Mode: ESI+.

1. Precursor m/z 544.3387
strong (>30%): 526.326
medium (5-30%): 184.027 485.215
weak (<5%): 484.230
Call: The ion is C28H51NO7P+. A better scan would help confirm this. tR 7.0 min.

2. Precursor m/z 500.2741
strong (>30%): 439.246 457.232 [C21H39NaO7P+ loss of C2H5N]
medium (5-30%): 482.245
Call: [M+Na]+ of LPE 18:2, C23H44NO7P. A better scan would help confirm this. tR 7.1 min.

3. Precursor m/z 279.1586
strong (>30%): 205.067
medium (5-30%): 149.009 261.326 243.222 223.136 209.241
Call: The ion is C16H23O4+. A better scan would help confirm this. Some main peaks are unassigned, so the spectrum may be mixed. tR 7.2 min.

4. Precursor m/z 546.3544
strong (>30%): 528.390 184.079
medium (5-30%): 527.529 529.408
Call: Tentative composition C28H53NO7P+. Some main peaks are unassigned, so the spectrum may be mixed. tR 7.2 min.

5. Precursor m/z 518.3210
strong (>30%): 146.982 [C2H5NaO4P+] 459.248 [C21H41NaO7P+ loss of C3H9N] 313.274 [C19H37O3+]
medium (5-30%): 518.322 [C24H50NNaO7P+ (precursor)]
Call: Tentatively the lipid LPC 16:0 (C24H50NO7P, [M+Na]+). tR 7.3 min.

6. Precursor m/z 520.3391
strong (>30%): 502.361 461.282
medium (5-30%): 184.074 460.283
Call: Tentative composition C26H51NO7P+. Some main peaks are unassigned, so the spectrum may be mixed. tR 7.3 min.

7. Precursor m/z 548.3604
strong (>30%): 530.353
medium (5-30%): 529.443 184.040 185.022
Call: Tentative composition C28H53NO7P+. The selected precursor is its M+2 isotope peak. tR 7.4 min.

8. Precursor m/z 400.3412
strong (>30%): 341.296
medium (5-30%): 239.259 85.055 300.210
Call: Tentative composition C23H46NO4+. Some main peaks are unassigned, so the spectrum may be mixed. tR 7.4 min.

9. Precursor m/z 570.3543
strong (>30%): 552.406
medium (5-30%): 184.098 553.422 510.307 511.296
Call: Tentative composition C30H53NO7P+. A better scan would help confirm this. Some main peaks are unassigned, so the spectrum may be mixed. tR 7.4 min.

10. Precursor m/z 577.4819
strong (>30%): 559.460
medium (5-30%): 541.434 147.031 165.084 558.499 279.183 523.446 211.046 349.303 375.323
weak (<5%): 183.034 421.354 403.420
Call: Tentative composition C36H65O5+. A better scan would help confirm this. Some main peaks are unassigned, so the spectrum may be mixed. tR 7.5 min.

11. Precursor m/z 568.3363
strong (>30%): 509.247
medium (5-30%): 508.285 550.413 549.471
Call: The ion is C28H52NNaO7P+. A better scan would help confirm this. tR 7.5 min.

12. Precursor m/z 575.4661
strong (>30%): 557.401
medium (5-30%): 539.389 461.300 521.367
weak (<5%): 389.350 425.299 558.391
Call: Tentative composition C36H63O5+. A better scan would help confirm this. Some main peaks are unassigned, so the spectrum may be mixed. tR 7.5 min.

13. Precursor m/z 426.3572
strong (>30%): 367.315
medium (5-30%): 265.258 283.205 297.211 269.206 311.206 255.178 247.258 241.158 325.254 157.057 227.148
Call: Tentative composition C25H48NO4+. A better scan would help confirm this. Some main peaks are unassigned, so the spectrum may be mixed. tR 7.5 min.

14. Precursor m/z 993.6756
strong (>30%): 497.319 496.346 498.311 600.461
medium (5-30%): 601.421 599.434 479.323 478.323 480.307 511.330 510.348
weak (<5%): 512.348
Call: Tentative composition C48H101N2O14P2+. The selected precursor is its M+2 isotope peak. tR 7.6 min.

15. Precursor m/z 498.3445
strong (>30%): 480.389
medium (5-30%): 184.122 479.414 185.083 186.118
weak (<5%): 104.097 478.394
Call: Tentative composition C24H51NO7P+. The selected precursor is its M+2 isotope peak. tR 7.7 min.

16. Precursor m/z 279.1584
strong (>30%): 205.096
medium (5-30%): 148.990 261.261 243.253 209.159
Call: Tentative composition C16H23O4+. A better scan would help confirm this. Some main peaks are unassigned, so the spectrum may be mixed. tR 7.8 min.

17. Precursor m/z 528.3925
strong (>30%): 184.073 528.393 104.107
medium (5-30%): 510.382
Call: Mass differences fit H2O to 510.382. By mass alone: 104.107 C5H14NO+. Formula: undetermined. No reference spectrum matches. tR 7.8 min.

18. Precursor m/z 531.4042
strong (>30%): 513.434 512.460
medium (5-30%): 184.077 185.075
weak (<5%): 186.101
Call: Tentative composition C33H55O5+. A better scan would help confirm this. Some main peaks are unassigned, so the spectrum may be mixed. tR 7.8 min.

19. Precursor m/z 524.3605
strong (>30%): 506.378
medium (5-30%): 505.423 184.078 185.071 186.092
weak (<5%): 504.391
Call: The ion is C26H53NO7P+. The selected precursor is its M+2 isotope peak. tR 7.8 min.

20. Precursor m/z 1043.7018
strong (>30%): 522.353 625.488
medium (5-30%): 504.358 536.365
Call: Tentative composition C52H105N2O14P2+. A better scan would help confirm this. Some main peaks are unassigned, so the spectrum may be mixed. tR 7.9 min.

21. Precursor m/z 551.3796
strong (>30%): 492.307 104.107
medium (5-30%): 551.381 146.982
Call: Mass differences fit C3H9N to 492.307. By mass alone: 104.107 C5H14NO+. Formula: undetermined. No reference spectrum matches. tR 7.9 min.

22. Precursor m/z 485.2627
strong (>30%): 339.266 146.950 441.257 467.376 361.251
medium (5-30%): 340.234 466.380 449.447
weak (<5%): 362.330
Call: The ion is C23H43NaO7P+. A better scan would help confirm this. tR 7.9 min.

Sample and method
Source: Homo sapiens
Mass spectrometer: LTQ Velos ETD
Study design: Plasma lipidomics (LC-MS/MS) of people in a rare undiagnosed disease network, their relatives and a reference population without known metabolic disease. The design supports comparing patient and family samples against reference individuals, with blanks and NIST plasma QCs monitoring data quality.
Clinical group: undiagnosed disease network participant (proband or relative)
Material: blood plasma
Method: LC-MS/MS lipidomics positive mode
Project: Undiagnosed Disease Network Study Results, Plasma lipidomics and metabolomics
